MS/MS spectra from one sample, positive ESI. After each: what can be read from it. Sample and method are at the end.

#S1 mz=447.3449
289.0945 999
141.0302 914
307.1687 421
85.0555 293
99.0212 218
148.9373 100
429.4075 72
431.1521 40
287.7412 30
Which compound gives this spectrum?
Tentative composition C28H47O4+. A better scan would help confirm this. Some main peaks are unassigned, so the spectrum may be mixed. RT 69.5 min.

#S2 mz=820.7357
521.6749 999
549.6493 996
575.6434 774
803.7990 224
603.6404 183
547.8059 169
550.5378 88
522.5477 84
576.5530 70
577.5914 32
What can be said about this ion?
Tentative composition C51H98NO6+. RT 69.6 min.

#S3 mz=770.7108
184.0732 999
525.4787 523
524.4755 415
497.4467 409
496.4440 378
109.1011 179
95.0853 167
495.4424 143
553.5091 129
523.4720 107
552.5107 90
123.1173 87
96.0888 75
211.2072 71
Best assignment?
Fragments with one fitting formula: 123.1173 C9H15+, 109.1011 C8H13+, 95.0853 C7H11+. RT 69.6 min.

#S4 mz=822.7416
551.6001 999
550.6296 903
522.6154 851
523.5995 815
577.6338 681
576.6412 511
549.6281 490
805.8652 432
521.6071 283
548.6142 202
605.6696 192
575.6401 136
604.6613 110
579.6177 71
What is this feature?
Tentative composition C51H98NO6+. What was isolated is the M+2 isotope of that ion. RT 69.6 min.

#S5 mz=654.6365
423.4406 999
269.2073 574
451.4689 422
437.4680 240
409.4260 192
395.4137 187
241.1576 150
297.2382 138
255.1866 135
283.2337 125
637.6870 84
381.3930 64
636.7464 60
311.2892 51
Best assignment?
Composition C41H84NO4+; not identified further. A better scan would help confirm this. RT 69.6 min.

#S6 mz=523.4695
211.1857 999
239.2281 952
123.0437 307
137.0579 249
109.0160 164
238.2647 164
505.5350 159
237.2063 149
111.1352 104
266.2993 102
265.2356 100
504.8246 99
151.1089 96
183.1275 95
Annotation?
Composition C33H63O4+; not identified further. A better scan would help confirm this. RT 69.7 min.

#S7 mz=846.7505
575.5292 999 C37H69NO3+•
547.5188 609
829.7163 232
601.5255 78
549.5198 72
603.5713 63 C40H75O3+
577.5355 36
573.6342 35
Best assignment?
Tentative composition C53H100NO6+. A better scan would help confirm this. RT 69.7 min.

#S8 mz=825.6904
571.5305 999 C35H71O5+
543.5159 789 C37H67O2+
597.5630 759 C41H73O2+
569.5249 452 C37H70NaO2+
625.5630 162
549.5698 123
599.5667 122
521.5362 96
575.5840 86
545.5060 73
547.5327 43
Annotation?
Ion C51H94NaO6+, likely [M+Na]+ of C51H94O6; structure open. Class: Glycerolipids. A better scan would help confirm this. RT 69.7 min.

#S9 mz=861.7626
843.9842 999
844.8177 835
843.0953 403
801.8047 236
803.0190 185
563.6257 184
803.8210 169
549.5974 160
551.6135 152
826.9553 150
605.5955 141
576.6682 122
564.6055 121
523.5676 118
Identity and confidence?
Tentative composition C53H101N2O6+. This ion alone may not settle the call. RT 69.8 min.

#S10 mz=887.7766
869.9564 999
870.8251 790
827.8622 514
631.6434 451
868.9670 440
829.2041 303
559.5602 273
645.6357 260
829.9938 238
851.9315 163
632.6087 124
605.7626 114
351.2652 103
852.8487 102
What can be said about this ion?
Tentative composition C55H103N2O6+. This ion alone may not settle the call. RT 69.9 min.

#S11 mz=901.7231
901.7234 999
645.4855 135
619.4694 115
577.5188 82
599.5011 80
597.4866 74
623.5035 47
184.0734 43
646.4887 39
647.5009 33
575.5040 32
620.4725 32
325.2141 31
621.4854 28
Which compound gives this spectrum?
Unknown. RT 69.9 min.

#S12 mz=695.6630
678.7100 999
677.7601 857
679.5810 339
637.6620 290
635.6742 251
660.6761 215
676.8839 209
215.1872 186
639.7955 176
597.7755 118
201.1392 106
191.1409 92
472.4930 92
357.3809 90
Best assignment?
Likely inorganic or metal-containing ion. RT 69.9 min.

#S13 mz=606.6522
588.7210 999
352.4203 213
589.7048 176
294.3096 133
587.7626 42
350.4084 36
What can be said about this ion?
Likely inorganic or metal-containing ion. RT 70.0 min.

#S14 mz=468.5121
356.3889 999 C23H50NO+
468.5140 739 C31H66NO+ (precursor)
338.3784 714 C23H48N+
340.3938 330 C23H50N+
339.3833 145
357.3922 143
341.3972 50
424.4883 44 C29H62N+ (loss of C2H4O)
Identity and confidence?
Tentative composition C31H66NO+. RT 70.0 min.

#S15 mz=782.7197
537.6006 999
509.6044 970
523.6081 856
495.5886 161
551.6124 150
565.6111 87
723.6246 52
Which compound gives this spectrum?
Tentative composition C48H96NO6+. RT 70.0 min.

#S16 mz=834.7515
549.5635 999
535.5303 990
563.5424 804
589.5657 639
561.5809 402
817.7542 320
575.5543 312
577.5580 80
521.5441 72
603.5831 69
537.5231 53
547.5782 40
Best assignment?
Tentative composition C52H100NO6+. RT 70.0 min.

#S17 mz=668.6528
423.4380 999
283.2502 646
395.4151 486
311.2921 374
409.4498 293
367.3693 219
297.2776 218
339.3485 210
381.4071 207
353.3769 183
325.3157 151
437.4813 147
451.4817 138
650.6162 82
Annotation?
Tentative composition C42H86NO4+. RT 70.1 min.

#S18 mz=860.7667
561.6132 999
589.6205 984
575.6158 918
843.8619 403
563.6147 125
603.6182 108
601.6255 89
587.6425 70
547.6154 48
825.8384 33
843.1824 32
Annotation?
Tentative composition C54H102NO6+. RT 70.1 min.

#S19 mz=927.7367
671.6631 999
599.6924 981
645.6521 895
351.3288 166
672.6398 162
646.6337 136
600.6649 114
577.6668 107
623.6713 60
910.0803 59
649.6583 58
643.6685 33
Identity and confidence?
Composition C59H100NaO6+; not identified further. A better scan would help confirm this. RT 70.2 min.

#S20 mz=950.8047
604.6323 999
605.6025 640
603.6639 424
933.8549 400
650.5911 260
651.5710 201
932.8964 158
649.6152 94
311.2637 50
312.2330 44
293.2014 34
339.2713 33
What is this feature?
Tentative composition C61H106NO6+. What was isolated is the M+2 isotope of that ion. RT 70.2 min.

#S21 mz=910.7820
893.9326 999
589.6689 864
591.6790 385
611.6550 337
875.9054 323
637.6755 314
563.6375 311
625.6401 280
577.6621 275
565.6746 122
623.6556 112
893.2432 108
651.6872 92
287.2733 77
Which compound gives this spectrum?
Tentative composition C58H104NO6+. RT 70.3 min.

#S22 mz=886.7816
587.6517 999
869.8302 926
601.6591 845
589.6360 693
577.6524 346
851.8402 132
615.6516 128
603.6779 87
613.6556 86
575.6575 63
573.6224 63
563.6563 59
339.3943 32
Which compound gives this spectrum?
Tentative composition C56H104NO6+. RT 70.3 min.

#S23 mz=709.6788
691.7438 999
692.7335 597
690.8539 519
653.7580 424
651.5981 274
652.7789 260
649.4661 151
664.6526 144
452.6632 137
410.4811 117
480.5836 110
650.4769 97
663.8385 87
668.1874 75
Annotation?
Tentative composition C44H89N2O4+. This ion alone may not settle the call. RT 70.4 min.

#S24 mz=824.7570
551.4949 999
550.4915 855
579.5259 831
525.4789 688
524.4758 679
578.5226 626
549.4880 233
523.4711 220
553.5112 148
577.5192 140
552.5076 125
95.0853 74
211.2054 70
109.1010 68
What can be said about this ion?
Fragments with one fitting formula: 109.1010 C8H13+, 95.0853 C7H11+. RT 70.4 min.

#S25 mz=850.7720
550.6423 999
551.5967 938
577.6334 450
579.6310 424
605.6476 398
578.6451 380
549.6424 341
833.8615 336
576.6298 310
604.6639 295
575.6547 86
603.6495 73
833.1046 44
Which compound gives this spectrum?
Tentative composition C53H102NO6+. What was isolated is the M+2 isotope of that ion. RT 70.4 min.

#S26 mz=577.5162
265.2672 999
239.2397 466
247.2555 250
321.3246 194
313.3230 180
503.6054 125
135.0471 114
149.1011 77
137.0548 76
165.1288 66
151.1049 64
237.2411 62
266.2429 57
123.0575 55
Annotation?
Composition C37H69O4+; not identified further. A better scan would help confirm this. RT 70.4 min.

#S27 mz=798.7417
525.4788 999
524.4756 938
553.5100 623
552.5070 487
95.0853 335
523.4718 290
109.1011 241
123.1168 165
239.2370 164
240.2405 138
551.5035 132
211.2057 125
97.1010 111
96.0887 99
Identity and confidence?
Fragments with one fitting formula: 123.1168 C9H15+, 109.1011 C8H13+, 97.1010 C7H13+, 95.0853 C7H11+. RT 70.4 min.

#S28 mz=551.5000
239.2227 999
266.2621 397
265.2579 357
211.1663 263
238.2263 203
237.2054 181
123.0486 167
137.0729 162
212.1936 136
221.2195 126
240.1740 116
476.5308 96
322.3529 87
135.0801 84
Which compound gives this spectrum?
Tentative composition C35H67O4+. A better scan would help confirm this. RT 70.5 min.

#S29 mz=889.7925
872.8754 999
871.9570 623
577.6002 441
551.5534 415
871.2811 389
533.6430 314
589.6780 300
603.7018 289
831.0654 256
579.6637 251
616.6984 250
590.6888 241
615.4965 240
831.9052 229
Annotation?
Tentative composition C55H105N2O6+. This ion alone may not settle the call. RT 70.5 min.

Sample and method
Organism or sample type: Homo sapiens
Mass spectrometer: LTQ Orbitrap Velos
Treatment: MERS-CoV delta35 mutant infection
Time: 18 hours
Method: lipidomics, positive mode
Material: Calu-3 2B4 cells
Study: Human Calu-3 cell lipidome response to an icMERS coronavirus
